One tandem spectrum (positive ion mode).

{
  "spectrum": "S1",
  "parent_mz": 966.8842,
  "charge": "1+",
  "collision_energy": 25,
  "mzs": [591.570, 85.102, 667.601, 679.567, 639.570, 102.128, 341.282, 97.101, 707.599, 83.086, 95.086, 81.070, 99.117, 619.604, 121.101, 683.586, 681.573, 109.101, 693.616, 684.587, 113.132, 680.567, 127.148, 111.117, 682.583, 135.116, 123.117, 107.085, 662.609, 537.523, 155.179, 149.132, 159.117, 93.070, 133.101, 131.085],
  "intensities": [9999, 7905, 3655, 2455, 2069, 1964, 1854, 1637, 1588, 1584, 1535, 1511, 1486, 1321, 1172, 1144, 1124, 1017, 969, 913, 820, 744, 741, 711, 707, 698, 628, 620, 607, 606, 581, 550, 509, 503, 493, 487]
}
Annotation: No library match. No confident formula. By mass alone: 159.117 C12H15+, 155.179 C11H23+, 149.132 C11H17+, 135.116 C10H15+, 127.148 C9H19+, 123.117 C9H15+, 121.101 C9H13+, 113.132 C8H17+, 111.117 C8H15+, 109.101 C8H13+, 107.085 C8H11+, 102.128 C6H16N+, 99.117 C7H15+, 97.101 C7H13+, 95.086 C7H11+, 93.070 C7H9+, 85.102 C6H13+, 83.086 C6H11+, 81.070 C6H9+. It comes off at 18.1 min.

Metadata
Organism or sample type: Homo sapiens
Instrument: ABI Sciex 6600 TripleTOF
Study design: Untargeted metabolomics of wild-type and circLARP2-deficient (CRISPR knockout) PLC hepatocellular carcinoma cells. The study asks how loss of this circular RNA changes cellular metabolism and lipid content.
This injection: material: Cultured cells; genotype: wild type; strain: PLC/PRF/5 (PLC) hepatocellular carcinoma cell line; chromatography: HILIC; ACQUITY UPLC BEH Amide (100 x 2.1mm,1.7um)
Study: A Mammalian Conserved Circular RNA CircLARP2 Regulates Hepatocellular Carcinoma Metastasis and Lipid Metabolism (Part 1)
